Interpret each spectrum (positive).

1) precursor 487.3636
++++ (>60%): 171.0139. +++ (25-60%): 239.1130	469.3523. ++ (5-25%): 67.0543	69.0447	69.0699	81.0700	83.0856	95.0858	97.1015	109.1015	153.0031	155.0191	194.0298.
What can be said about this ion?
Mass differences fit H2O to 469.3523. Small ions: 109.1015 C8H13+, 97.1015 C7H13+, 95.0858 C7H11+, 83.0856 C6H11+, 81.0700 C6H9+, 69.0699 C5H9+, 69.0447 C3H5N2+, 67.0543 C5H7+. Retention time: 9.5 min.

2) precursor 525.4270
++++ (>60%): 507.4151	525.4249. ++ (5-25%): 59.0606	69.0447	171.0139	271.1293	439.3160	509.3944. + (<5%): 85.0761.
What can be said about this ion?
Small ions: 69.0447 C3H5N2+, 59.0606 C2H7N2+. Retention time: 9.5 min.

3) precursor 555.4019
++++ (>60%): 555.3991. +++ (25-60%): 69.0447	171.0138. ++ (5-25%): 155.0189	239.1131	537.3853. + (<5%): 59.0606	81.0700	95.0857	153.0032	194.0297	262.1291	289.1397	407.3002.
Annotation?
Small ions: 69.0447 C3H5N2+, 59.0606 C2H7N2+. Retention time: 9.5 min.

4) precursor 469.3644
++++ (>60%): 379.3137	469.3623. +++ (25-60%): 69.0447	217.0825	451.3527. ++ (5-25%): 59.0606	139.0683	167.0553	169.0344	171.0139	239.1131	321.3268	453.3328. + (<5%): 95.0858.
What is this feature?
Small ions: 95.0858 C7H11+, 69.0447 C3H5N2+, 59.0606 C2H7N2+. Retention time: 9.5 min.

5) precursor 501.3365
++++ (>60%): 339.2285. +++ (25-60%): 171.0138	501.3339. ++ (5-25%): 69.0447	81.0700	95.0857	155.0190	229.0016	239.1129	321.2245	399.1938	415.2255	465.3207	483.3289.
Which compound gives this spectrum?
Formula candidates: C26H49N2O5S+ (62% of fragment height). If C26H49N2O5S+: main product ions: 339.2285 C18H31N2O4+, 321.2245 C20H33OS+, 95.0857 C7H11+, 81.0700 C6H9+, 69.0447 C3H5N2+. Retention time: 9.5 min.

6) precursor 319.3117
++++ (>60%): 319.3110 [C21H39N2+ precursor]. +++ (25-60%): 69.0447 [C3H5N2+]. + (<5%): 55.0545 [C4H7+]	57.0701 [C4H9+]	69.0699 [C5H9+]	71.0856	83.0856 [C6H11+]	95.0856	97.1015 [C7H13+]	109.1014 [C8H13+].
Annotation?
Tentative composition C21H39N2+. Estimated probability 0.51. Retention time: 9.4 min.

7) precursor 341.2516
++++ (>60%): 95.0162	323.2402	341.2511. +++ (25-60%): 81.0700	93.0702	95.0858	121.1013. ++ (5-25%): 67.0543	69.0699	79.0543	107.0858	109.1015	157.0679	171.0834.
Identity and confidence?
Mass differences fit H2O to 323.2402. Formula candidates: C20H37O2S+ (79% of fragment height). If C20H37O2S+: fragments: 323.2402 C20H35OS+, 171.0834 C9H15OS+, 157.0679 C8H13OS+, 109.1015 C8H13+, 107.0858 C8H11+, 95.0858 C7H11+, 95.0162 C2H7O2S+, 93.0702 C7H9+, 81.0700 C6H9+, 79.0543 C6H7+, 69.0699 C5H9+, 67.0543 C5H7+. Retention time: 9.4 min.

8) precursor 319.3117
++++ (>60%): 319.3111 [C21H39N2+ precursor]. +++ (25-60%): 69.0448 [C3H5N2+]. + (<5%): 55.0545 [C4H7+]	57.0701 [C4H9+]	69.0699 [C5H9+]	71.0855	83.0856 [C6H11+]	95.0858 [C7H11+]	97.1015 [C7H13+]	109.1014 [C8H13+]	123.0805.
Which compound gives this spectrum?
Tentative composition C21H39N2+. Estimated probability 0.51. Retention time: 9.5 min.

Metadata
MS platform: Q Exactive
Method: positive mode, Q Exactive, MS2 DDA
Run type: pooled QC
Title: DOM LCMS Interlab Ring Trial - Lab 2
